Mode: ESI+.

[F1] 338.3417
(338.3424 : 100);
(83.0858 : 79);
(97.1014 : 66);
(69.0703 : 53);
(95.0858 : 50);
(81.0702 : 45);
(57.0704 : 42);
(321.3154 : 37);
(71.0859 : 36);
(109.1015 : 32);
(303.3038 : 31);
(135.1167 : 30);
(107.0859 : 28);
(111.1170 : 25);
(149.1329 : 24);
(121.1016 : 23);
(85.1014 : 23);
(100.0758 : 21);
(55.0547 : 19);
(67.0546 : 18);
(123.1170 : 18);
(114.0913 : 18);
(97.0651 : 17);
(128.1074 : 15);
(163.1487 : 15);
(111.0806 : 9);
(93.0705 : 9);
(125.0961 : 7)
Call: Ion C22H44NO+, likely [M+H]+ of C22H43NO; structure open. Class: Fatty Acyls. Elutes at 8.6 min.
Peak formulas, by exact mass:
- 338.3424 precursor
- 321.3154 C22H41O+
- 303.3038 C22H39+
- 163.1487 C12H19+
- 149.1329 C11H17+
- 135.1167 C10H15+
- 128.1074 C7H14NO+
- 125.0961 C8H13O+
- 123.1170 C9H15+
- 121.1016 C9H13+
- 114.0913 C6H12NO+
- 111.1170 C8H15+
- 111.0806 C7H11O+
- 109.1015 C8H13+
- 107.0859 C8H11+
- 100.0758 C5H10NO+
- 97.1014 C7H13+
- 97.0651 C6H9O+
- 95.0858 C7H11+
- 93.0705 C7H9+
- 85.1014 C6H13+
- 83.0858 C6H11+
- 81.0702 C6H9+
- 71.0859 C5H11+
- 69.0703 C5H9+
- 67.0546 C5H7+
- 57.0704 C4H9+
- 55.0547 C4H7+

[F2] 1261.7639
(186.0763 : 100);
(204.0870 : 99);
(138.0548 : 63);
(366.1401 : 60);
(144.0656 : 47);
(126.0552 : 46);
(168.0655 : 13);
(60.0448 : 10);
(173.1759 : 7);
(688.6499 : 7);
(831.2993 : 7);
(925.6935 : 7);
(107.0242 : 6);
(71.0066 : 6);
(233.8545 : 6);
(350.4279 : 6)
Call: Fragments with one fitting formula: 173.1759 C8H21N4+, 144.0656 C6H10NO3+, 126.0552 C6H8NO2+, 60.0448 C2H6NO+. Elutes at 8.4 min.

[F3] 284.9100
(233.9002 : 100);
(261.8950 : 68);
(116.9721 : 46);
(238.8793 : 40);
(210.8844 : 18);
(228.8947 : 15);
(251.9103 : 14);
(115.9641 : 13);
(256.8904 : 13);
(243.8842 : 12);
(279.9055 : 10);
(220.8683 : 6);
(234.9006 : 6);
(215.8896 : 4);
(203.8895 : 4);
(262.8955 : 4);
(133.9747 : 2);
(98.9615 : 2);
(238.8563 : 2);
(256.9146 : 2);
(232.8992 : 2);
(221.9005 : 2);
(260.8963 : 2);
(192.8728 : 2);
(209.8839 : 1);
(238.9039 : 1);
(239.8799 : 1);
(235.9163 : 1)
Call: Likely inorganic or metal-containing ion. Elutes at 8.6 min.

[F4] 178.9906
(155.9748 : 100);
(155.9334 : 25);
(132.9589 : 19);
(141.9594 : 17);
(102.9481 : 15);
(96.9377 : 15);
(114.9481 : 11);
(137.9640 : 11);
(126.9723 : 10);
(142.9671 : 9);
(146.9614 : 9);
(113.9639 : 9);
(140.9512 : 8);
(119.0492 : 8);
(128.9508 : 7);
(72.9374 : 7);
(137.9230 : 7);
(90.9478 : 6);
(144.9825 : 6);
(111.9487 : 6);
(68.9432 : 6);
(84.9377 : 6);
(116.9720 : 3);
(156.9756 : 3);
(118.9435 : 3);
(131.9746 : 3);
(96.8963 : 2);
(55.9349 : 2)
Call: Likely inorganic or metal-containing ion. Elutes at 8.4 min.

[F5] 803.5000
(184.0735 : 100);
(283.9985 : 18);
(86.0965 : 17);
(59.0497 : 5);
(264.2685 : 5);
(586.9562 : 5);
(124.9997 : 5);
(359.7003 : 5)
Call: Fragments with one fitting formula: 86.0965 C5H12N+, 59.0497 C3H7O+. Elutes at 8.8 min.

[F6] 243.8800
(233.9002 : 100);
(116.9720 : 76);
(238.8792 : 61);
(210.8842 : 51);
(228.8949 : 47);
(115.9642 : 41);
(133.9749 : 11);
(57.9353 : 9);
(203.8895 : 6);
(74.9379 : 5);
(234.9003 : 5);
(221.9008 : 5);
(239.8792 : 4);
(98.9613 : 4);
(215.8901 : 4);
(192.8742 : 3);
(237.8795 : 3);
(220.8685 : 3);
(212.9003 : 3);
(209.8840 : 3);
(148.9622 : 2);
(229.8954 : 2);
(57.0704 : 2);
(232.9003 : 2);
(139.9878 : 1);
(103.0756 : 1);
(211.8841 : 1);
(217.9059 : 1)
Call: Likely inorganic or metal-containing ion. Elutes at 8.7 min.

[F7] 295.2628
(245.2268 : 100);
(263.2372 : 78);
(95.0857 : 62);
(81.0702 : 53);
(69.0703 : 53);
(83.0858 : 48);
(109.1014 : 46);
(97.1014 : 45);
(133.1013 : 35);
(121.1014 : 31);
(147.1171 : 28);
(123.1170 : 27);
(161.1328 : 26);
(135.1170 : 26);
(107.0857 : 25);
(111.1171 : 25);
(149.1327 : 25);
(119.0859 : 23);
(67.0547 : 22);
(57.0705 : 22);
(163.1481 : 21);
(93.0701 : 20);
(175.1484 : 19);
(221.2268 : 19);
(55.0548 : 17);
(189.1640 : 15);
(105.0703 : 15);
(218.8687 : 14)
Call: A weak lead: FA 18:1;O methyl ester, C19H36O3, [M+H-H2O]+. Elutes at 8.9 min.
Peak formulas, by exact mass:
- 263.2372 C18H31O+
- 245.2268 C18H29+
- 221.2268 C16H29+
- 163.1481 C12H19+
- 161.1328 C12H17+
- 149.1327 C11H17+
- 147.1171 C11H15+
- 135.1170 C10H15+
- 133.1013 C10H13+
- 123.1170 C9H15+
- 121.1014 C9H13+
- 119.0859 C9H11+
- 111.1171 C8H15+
- 109.1014 C8H13+
- 107.0857 C8H11+
- 105.0703 C8H9+
- 97.1014 C7H13+
- 95.0857 C7H11+
- 93.0701 C7H9+
- 83.0858 C6H11+
- 81.0702 C6H9+
- 69.0703 C5H9+
- 67.0547 C5H7+
- 57.0705 C4H9+
- 55.0548 C4H7+

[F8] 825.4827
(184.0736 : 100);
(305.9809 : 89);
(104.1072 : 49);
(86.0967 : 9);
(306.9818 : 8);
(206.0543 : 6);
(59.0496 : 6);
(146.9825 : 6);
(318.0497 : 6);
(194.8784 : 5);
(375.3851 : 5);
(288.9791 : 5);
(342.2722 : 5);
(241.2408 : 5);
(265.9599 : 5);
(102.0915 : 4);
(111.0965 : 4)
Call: Fragments with one fitting formula: 104.1072 C5H14NO+, 86.0967 C5H12N+, 59.0496 C3H7O+. Possible markers: 104.1072 (choline). Elutes at 8.7 min.

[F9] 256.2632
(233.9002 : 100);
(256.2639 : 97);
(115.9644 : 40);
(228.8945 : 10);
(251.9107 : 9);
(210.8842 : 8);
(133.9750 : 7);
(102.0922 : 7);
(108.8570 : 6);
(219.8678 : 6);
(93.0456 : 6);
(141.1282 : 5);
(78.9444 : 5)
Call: Best ion formula, uncertain: C16H34NO+. This scan alone may not settle the call. Some main peaks are unassigned, so the spectrum may be mixed. Elutes at 8.9 min.

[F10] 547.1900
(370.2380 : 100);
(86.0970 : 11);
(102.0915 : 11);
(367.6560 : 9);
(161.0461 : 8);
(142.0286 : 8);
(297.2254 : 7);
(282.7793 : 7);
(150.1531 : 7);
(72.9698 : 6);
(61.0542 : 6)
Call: Fragments with one fitting formula: 102.0915 C5H12NO+, 86.0970 C5H12N+. Elutes at 8.8 min.

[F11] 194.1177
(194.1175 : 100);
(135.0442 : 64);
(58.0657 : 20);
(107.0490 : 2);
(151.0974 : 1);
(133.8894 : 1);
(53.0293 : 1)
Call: Tentatively (4-carboxyphenyl)methyl-trimethylazanium, C[N+](C)(C)Cc1ccc(C(=O)O)cc1 (C11H16NO2, [M]+). Elutes at 8.5 min.
Candidates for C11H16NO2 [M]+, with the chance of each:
- (4-carboxyphenyl)methyl-trimethylazanium, C[N+](C)(C)Cc1ccc(C(=O)O)cc1 58%
- (3-carboxyphenyl)methyl-trimethylazanium, C[N+](C)(C)Cc1cccc(C(=O)O)c1 6%
- none of these 36%
Peak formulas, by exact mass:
- 194.1175 precursor
- 135.0442 C8H7O2+
- 58.0657 C3H8N+

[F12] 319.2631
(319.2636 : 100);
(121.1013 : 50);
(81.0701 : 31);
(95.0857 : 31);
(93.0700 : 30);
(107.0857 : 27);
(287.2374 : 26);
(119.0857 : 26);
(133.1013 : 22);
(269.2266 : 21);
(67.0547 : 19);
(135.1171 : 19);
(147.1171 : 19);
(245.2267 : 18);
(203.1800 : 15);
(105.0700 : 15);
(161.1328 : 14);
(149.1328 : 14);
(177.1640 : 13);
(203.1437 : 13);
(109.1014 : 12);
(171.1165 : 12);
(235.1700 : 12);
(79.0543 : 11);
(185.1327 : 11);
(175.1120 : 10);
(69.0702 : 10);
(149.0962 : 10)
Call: A weak lead: FA 20:3;O methyl ester, C21H36O3, [M+H-H2O]+. Elutes at 8.7 min.
Peak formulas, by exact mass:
- 319.2636 precursor
- 287.2374 C20H31O+
- 269.2266 C20H29+
- 245.2267 C18H29+
- 235.1700 C15H23O2+
- 203.1800 C15H23+
- 203.1437 C14H19O+
- 177.1640 C13H21+
- 175.1120 C12H15O+
- 171.1165 C13H15+
- 161.1328 C12H17+
- 149.1328 C11H17+
- 149.0962 C10H13O+
- 147.1171 C11H15+
- 135.1171 C10H15+
- 133.1013 C10H13+
- 121.1013 C9H13+
- 119.0857 C9H11+
- 109.1014 C8H13+
- 107.0857 C8H11+
- 105.0700 C8H9+
- 95.0857 C7H11+
- 93.0700 C7H9+
- 81.0701 C6H9+
- 79.0543 C6H7+
- 69.0702 C5H9+
- 67.0547 C5H7+

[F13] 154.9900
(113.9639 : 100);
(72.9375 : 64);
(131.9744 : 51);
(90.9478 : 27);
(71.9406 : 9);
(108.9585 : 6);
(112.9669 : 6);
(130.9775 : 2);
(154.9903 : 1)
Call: Likely inorganic or metal-containing ion. Elutes at 8.4 min.

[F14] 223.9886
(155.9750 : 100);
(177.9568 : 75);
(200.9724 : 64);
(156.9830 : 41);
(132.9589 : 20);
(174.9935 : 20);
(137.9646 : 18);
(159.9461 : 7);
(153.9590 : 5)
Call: Likely inorganic or metal-containing ion. Elutes at 8.6 min.

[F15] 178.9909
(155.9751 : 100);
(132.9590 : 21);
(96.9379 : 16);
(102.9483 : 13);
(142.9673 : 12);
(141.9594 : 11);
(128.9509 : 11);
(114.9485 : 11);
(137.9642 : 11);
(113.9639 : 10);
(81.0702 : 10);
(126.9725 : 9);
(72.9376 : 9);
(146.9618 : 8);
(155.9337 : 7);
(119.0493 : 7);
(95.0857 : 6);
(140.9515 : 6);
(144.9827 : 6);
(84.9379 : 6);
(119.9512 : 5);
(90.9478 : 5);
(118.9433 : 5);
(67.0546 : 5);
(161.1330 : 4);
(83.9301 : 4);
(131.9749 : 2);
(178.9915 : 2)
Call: Likely inorganic or metal-containing ion. Elutes at 8.9 min.

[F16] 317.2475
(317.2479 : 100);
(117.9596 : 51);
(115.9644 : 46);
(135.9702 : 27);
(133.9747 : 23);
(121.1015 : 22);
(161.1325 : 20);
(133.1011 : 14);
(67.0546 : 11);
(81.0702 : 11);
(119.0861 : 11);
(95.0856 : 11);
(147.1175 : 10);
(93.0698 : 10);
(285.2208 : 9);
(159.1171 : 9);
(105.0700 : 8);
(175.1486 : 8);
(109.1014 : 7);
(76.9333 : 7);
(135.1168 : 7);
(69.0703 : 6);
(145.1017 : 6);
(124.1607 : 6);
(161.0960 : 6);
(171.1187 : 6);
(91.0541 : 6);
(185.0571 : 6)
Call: Ion formula C21H33O2+; adduct and structure open. Elutes at 8.4 min.
Peak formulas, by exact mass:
- 317.2479 precursor
- 285.2208 C20H29O+
- 175.1486 C13H19+
- 161.1325 C12H17+
- 161.0960 C11H13O+
- 159.1171 C12H15+
- 147.1175 C11H15+
- 145.1017 C11H13+
- 135.1168 C10H15+
- 133.1011 C10H13+
- 121.1015 C9H13+
- 119.0861 C9H11+
- 109.1014 C8H13+
- 105.0700 C8H9+
- 95.0856 C7H11+
- 93.0698 C7H9+
- 91.0541 C7H7+
- 81.0702 C6H9+
- 69.0703 C5H9+
- 67.0546 C5H7+

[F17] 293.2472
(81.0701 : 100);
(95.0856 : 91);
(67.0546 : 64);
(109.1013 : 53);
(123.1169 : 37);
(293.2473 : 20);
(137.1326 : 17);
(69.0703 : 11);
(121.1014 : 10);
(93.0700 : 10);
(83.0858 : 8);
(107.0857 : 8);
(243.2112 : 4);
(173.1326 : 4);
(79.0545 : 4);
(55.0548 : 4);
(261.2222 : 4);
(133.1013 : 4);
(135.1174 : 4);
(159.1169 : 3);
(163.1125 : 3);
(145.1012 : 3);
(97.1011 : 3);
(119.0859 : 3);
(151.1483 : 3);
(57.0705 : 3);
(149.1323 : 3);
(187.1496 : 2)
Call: A weak lead: FA 18:3 methyl ester, C19H32O2, [M+H]+. Elutes at 8.5 min.
Peak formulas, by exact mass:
- 293.2473 precursor
- 261.2222 C18H29O+
- 243.2112 C18H27+
- 137.1326 C10H17+
- 133.1013 C10H13+
- 123.1169 C9H15+
- 121.1014 C9H13+
- 109.1013 C8H13+
- 107.0857 C8H11+
- 95.0856 C7H11+
- 93.0700 C7H9+
- 83.0858 C6H11+
- 81.0701 C6H9+
- 79.0545 C6H7+
- 69.0703 C5H9+
- 67.0546 C5H7+
- 55.0548 C4H7+

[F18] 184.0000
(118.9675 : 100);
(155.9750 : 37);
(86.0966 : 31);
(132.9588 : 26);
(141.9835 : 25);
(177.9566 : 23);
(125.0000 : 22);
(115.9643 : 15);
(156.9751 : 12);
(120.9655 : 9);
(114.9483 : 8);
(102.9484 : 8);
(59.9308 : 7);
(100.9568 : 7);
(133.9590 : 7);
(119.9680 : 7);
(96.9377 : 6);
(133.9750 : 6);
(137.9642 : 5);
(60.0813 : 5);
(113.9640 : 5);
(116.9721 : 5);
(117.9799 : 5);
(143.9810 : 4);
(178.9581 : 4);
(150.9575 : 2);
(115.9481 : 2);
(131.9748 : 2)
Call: Likely inorganic or metal-containing ion. Elutes at 8.6 min.

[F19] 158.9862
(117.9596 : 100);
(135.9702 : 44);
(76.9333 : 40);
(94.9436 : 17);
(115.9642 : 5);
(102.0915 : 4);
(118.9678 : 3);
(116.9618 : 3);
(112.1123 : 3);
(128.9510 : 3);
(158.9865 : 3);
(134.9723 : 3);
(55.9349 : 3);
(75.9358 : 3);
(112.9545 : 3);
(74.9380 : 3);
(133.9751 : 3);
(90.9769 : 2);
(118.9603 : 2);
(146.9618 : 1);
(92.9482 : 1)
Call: Likely inorganic or metal-containing ion. Elutes at 8.5 min.

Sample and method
Organism or sample type: Mus musculus
Acquired on: Q Exactive
Preparation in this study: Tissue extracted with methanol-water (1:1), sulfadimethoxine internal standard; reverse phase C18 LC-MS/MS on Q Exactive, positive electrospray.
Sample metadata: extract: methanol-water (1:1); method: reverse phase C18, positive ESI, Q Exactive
Data set: ABX 3D Mouse Plates 1-16
Tags: 3DMouse
MassIVE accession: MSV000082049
